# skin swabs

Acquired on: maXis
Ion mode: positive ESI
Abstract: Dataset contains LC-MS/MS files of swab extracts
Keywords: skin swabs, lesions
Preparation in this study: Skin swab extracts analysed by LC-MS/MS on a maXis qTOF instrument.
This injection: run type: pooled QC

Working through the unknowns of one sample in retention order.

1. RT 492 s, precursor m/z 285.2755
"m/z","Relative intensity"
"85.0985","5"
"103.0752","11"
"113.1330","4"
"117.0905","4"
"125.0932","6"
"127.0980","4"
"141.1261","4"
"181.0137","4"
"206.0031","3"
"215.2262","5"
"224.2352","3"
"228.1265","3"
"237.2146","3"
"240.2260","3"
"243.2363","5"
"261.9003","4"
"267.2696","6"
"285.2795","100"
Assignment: The ion is C18H37O2+. This scan alone may not settle the call.

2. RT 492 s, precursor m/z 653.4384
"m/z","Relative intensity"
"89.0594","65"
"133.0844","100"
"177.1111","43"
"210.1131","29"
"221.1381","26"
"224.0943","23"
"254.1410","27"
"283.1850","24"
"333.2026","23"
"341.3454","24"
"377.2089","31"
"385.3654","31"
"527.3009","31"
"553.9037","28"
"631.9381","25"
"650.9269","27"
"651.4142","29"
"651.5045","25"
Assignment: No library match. No confident formula. Small ions: 89.0594 C4H9O2+.

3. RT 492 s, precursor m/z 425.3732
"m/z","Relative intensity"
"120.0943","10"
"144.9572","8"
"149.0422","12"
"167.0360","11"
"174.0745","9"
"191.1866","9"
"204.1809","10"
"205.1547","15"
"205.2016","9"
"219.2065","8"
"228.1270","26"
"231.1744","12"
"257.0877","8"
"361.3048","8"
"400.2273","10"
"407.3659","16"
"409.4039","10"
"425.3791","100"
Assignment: Best ion formula, uncertain: C30H49O+. This scan alone may not settle the call.

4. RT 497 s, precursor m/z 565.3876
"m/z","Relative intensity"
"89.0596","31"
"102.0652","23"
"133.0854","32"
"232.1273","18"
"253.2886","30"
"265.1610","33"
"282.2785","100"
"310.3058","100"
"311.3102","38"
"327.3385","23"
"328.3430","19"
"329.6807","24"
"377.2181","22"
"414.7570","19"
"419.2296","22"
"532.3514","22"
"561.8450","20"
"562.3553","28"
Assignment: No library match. No confident formula. Small ions: 89.0596 C4H9O2+.

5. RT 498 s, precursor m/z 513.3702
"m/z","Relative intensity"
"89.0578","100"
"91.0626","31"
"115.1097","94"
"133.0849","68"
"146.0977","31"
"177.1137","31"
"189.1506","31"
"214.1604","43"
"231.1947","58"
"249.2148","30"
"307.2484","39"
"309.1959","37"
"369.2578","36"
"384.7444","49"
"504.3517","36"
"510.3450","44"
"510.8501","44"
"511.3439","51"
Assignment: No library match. No confident formula. Small ions: 89.0578 C4H9O2+.

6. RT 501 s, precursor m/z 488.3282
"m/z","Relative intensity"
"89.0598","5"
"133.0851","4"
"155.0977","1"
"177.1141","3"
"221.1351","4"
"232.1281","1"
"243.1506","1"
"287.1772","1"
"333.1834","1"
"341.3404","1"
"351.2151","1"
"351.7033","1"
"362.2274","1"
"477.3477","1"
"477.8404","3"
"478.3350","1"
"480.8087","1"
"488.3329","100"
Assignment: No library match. No confident formula. Small ions: 89.0598 C4H9O2+.

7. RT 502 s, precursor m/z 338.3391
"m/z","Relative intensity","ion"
"86.0598","2","C4H8NO+"
"97.0649","5","C6H9O+"
"97.0999","7","C7H13+"
"109.1004","3","C8H13+"
"111.1170","9","C8H15+"
"114.0887","4",""
"128.1077","6","C7H14NO+"
"139.1109","7","C9H15O+"
"149.1322","4","C11H17+"
"156.1413","7",""
"181.1908","2",""
"212.2001","4","C13H26NO+"
"222.1217","2",""
"303.3062","12","C22H39+ (loss of H2O + NH3)"
"304.3010","2","C21H38N+ (loss of CH6O)"
"321.3146","15","C22H41O+ (loss of NH3)"
"322.3190","3",""
"338.3434","100","C22H44NO+ (precursor)"
Assignment: Probably FA 22:1 amide, C22H43NO, as [M+H]+.

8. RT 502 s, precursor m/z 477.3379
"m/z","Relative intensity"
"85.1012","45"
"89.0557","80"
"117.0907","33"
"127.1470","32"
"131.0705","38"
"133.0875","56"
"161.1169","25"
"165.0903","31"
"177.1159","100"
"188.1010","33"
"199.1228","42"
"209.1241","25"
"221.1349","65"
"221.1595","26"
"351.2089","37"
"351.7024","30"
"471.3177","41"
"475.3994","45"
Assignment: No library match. No confident formula. Small ions: 127.1470 C9H19+, 85.1012 C6H13+.

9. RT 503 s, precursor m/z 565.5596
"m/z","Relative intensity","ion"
"80.9537","3",""
"117.0920","4","C6H13O2+"
"169.1938","4","C12H25+"
"219.2110","3","C16H27+"
"228.1193","9",""
"247.2348","5","C13H31N2O2+"
"254.1805","3",""
"281.2936","5","C18H37N2+"
"282.2778","42","C18H36NO+"
"283.2809","14",""
"299.3115","10",""
"309.3268","10","C20H41N2+"
"310.3120","40","C20H40NO+"
"311.3142","12",""
"327.3340","9","C20H43N2O+"
"398.2544","3",""
"517.1573","3",""
"565.5643","100",""
Assignment: Tentatively N-[2-(hexadecanoylamino)ethyl]octadecanamide, CCCCCCCCCCCCCCCCCC(=O)NCCNC(=O)CCCCCCCCCCCCCCC or a related isomer (C36H72N2O2, [M+H]+). This scan alone may not settle the call.
Possible structures for C36H72N2O2 [M+H]+ (probability): N-[2-(hexadecanoylamino)ethyl]octadecanamide, CCCCCCCCCCCCCCCCCC(=O)NCCNC(=O)CCCCCCCCCCCCCCC 69%; other 31%

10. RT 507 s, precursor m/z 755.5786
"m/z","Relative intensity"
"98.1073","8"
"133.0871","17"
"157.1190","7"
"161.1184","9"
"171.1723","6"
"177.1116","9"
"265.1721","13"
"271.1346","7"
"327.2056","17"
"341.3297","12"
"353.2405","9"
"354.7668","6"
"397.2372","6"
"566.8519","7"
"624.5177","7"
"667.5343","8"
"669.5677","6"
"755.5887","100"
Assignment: Best ion formula, uncertain: C40H83O12+. This scan alone may not settle the call.

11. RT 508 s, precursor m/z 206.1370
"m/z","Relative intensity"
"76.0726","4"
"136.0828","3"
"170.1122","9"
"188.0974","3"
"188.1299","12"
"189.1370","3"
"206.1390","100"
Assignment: The ion is C9H20NO4+. This scan alone may not settle the call.

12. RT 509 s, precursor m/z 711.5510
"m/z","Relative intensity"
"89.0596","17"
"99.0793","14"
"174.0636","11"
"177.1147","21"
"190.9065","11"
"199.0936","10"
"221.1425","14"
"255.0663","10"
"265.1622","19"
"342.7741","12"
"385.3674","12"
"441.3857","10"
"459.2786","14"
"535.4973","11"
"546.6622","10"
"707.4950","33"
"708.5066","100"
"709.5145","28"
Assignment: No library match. No confident formula. Small ions: 89.0596 C4H9O2+.

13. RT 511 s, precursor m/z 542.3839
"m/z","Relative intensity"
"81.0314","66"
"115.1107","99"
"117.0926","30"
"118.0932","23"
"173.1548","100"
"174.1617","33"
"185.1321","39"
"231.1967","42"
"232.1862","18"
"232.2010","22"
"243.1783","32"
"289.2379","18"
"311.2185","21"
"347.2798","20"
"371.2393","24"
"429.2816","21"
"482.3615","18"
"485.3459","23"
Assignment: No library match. No confident formula. Losses from the precursor: C2H4O2 to 482.3615. Small ions: 174.1617 C8H20N3O+, 117.0926 C6H13O2+.

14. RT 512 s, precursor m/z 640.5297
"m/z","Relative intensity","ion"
"83.0851","6","C6H11+"
"117.0897","11","C6H13O2+"
"133.0859","27",""
"145.1252","7",""
"177.1180","7",""
"221.0500","6",""
"228.1169","6",""
"233.1143","8","C14H17O3+"
"233.1754","6","C12H25O4+"
"265.1720","6",""
"271.2046","7","C19H27O+"
"315.2661","5","C22H35O+"
"322.2039","6",""
"506.3423","6",""
"623.5087","37","C34H71O9+ (loss of NH3)"
"624.5126","7",""
"625.5128","10",""
"640.5356","100","C34H74NO9+ (precursor)"
Assignment: Tentatively CCCCCCCCCCCCCCCCCCOCCOCCOCCOCCOCCOCCOCCOCCO or a related isomer (C34H70O9, [M+NH4]+). This scan alone may not settle the call.
Possible structures for C34H70O9 [M+NH4]+ (probability): CCCCCCCCCCCCCCCCCCOCCOCCOCCOCCOCCOCCOCCOCCO 54%; other 46%

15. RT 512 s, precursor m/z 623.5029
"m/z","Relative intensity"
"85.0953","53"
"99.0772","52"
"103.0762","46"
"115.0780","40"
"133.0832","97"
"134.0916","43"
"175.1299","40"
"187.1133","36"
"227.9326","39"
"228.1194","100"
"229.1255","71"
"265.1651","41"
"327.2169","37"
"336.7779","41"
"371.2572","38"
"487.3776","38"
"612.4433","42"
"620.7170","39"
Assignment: Best ion formula, uncertain: C34H71O9+. This scan alone may not settle the call.

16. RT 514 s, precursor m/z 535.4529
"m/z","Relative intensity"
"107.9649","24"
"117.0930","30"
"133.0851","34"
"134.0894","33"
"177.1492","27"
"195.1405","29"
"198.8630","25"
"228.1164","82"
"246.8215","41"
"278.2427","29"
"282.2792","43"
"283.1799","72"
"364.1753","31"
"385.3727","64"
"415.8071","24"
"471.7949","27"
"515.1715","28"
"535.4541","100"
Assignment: Best ion formula, uncertain: C30H63O7+. This scan alone may not settle the call. Much of the strong signal is not assigned to this ion.

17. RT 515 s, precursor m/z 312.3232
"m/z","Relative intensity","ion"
"85.1020","100","C6H13+"
"97.0981","12",""
"99.1186","35","C7H15+"
"113.1318","89","C8H17+"
"127.1480","19","C9H19+"
"141.1635","30","C10H21+"
"155.1830","34",""
"169.1953","39","C12H25+"
"170.2040","9",""
"183.2131","33",""
"197.2261","16","C14H29+"
"198.2269","9",""
"228.1154","9",""
"253.2890","34","C18H37+ (loss of C2H5NO)"
"269.2273","8",""
"294.3173","10","C20H40N+ (loss of H2O)"
"296.2574","9",""
"310.3105","12",""
Assignment: Best ion formula, uncertain: C20H42NO+. This scan alone may not settle the call.

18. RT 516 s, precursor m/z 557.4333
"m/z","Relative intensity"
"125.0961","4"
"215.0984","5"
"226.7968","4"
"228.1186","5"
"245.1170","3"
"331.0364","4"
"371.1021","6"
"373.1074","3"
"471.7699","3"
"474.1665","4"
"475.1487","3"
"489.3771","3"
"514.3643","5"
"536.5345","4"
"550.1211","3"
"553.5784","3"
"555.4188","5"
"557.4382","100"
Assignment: Best ion formula, uncertain: C30H62NaO7+. Another ion of the same compound would help confirm this.

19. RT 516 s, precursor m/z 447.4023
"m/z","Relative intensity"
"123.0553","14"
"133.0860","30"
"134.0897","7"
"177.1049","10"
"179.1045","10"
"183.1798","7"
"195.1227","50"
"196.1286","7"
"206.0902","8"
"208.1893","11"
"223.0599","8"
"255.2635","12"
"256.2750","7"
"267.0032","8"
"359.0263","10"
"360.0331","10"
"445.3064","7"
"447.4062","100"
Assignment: The ion is C26H55O5+. This scan alone may not settle the call.

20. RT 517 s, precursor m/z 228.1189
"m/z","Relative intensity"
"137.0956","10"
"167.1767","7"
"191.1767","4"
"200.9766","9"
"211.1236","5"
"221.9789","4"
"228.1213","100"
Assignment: The ion is C9H19NNaO4+. Another ion of the same compound would help confirm this.

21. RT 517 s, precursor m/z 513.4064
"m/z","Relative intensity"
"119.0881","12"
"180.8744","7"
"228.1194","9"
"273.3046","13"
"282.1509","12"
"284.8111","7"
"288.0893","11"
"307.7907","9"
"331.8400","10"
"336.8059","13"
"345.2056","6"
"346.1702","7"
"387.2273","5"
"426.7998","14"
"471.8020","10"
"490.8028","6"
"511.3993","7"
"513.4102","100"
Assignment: Best ion formula, uncertain: C28H58NaO6+. Another ion of the same compound would help confirm this.

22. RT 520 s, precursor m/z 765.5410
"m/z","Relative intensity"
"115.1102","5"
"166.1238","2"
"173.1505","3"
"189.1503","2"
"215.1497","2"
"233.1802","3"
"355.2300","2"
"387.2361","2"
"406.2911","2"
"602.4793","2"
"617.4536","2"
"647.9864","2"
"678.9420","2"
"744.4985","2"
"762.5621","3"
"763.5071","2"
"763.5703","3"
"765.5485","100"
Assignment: Best ion formula, uncertain: C42H79NaO8P+. Another ion of the same compound would help confirm this.

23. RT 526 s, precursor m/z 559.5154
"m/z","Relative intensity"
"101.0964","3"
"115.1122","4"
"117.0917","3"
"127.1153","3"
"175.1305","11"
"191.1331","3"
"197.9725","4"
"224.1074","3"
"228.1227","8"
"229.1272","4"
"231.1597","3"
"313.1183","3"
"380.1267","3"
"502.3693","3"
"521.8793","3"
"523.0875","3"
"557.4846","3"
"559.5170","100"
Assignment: The ion is C34H68N2NaO2+. Another ion of the same compound would help confirm this.

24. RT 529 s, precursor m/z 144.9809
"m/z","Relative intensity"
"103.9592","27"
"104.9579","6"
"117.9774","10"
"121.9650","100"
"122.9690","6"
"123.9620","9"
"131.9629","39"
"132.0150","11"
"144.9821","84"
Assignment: Likely iron adduct ion: FeC3H7NO2+. This scan alone may not settle the call.

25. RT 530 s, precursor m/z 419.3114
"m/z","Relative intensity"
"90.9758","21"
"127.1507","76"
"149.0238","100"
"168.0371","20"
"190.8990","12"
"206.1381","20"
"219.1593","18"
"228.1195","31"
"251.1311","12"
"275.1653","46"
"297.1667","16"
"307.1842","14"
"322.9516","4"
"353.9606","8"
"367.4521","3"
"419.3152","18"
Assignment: Best ion formula, uncertain: C26H43O4+. This scan alone may not settle the call. Much of the strong signal is not assigned to this ion.
